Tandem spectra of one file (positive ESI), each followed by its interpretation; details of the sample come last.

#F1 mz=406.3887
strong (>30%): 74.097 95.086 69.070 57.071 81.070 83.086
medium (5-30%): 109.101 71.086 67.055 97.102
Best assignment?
Best ion formula, uncertain: C23H52NO4+. A better scan would help confirm this. Retention 596 s.
Assigned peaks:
57.071: C4H9+
67.055: C5H7+
69.070: C5H9+
71.086: C5H11+
81.070: C6H9+
83.086: C6H11+
95.086: C7H11+
97.102: C7H13+
109.101: C8H13+

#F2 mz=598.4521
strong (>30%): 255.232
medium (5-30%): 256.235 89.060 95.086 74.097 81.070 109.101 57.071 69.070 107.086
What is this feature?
Best ion formula, uncertain: C30H64NO10+. This spectrum alone may not be enough to confirm it. Retention 594 s.
Assigned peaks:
57.071: C4H9+
69.070: C5H9+
81.070: C6H9+
89.060: C4H9O2+
95.086: C7H11+
107.086: C8H11+
109.101: C8H13+
255.232: C16H31O2+

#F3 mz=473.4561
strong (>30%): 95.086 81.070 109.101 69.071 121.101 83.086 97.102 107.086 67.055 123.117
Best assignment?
Ion C29H61O4+, likely [M+H]+ of C29H60O4; structure open. Class: Fatty Acyls. A better scan would help confirm this. Retention 593 s.
Assigned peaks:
67.055: C5H7+
69.071: C5H9+
81.070: C6H9+
83.086: C6H11+
95.086: C7H11+
97.102: C7H13+
107.086: C8H11+
109.101: C8H13+

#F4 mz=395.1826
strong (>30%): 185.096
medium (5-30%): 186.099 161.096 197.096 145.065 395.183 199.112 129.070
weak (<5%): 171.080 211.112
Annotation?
Ion C22H28NaO5+, likely [M+Na]+ of C22H28O5; structure open. Retention 596 s.
Assigned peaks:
129.070: C10H9+
145.065: C10H9O+
161.096: C11H13O+
171.080: C12H11O+
185.096: C13H13O+
197.096: C14H13O+
199.112: C14H15O+
395.183: C22H28NaO5+ precursor

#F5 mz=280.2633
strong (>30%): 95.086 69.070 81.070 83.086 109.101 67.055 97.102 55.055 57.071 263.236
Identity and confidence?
A weak lead: FA 18:2 amide, C18H33NO, [M+H]+. Retention 595 s.
Assigned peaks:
55.055: C4H7+
57.071: C4H9+
67.055: C5H7+
69.070: C5H9+
81.070: C6H9+
83.086: C6H11+
95.086: C7H11+
97.102: C7H13+
109.101: C8H13+
263.236: C18H31O+

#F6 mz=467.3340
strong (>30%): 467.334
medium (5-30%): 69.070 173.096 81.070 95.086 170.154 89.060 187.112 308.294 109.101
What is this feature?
Small ions: 173.096 C12H13O+, 170.154 C10H20NO+, 109.101 C8H13+, 95.086 C7H11+, 89.060 C4H9O2+, 81.070 C6H9+, 69.070 C5H9+. Commonly read as 89.060 (polyethylene glycol unit), though other structures fit. Formula: undetermined. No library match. Retention 596 s.

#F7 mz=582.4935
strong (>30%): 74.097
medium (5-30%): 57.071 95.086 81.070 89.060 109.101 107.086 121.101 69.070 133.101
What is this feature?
Best ion formula, uncertain: C31H68NO8+. This spectrum alone may not be enough to confirm it. Retention 595 s.
Assigned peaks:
57.071: C4H9+
69.070: C5H9+
81.070: C6H9+
95.086: C7H11+
107.086: C8H11+
109.101: C8H13+

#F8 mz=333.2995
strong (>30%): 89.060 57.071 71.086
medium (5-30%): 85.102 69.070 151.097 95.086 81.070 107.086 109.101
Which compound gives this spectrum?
[M+H]+ of C19H40O4; a weak lead is 2-[2-(2-tridecoxyethoxy)ethoxy]ethanol, CCCCCCCCCCCCCOCCOCCOCCO or something close to it. Retention 596 s.
Structure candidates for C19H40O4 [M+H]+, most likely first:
2-[2-(2-tridecoxyethoxy)ethoxy]ethanol, CCCCCCCCCCCCCOCCOCCOCCO, p=59%
2-[2-[2-(11-methyldodecoxy)ethoxy]ethoxy]ethanol, CC(C)CCCCCCCCCCOCCOCCOCCO, p=4%
not listed, p=37%
Assigned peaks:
57.071: C4H9+
69.070: C5H9+
71.086: C5H11+
81.070: C6H9+
85.102: C6H13+
95.086: C7H11+
107.086: C8H11+
109.101: C8H13+
151.097: C6H15O4+

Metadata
Source given for the study: environmental samples
MS platform: Q Exactive HF
Preparation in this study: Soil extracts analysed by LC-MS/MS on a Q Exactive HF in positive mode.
Sample metadata: material: forest soil; method: positive mode LC-MS/MS, Q Exactive HF; setting: forest
Project: Tuebingen Forest Soil Meta-Metabolome
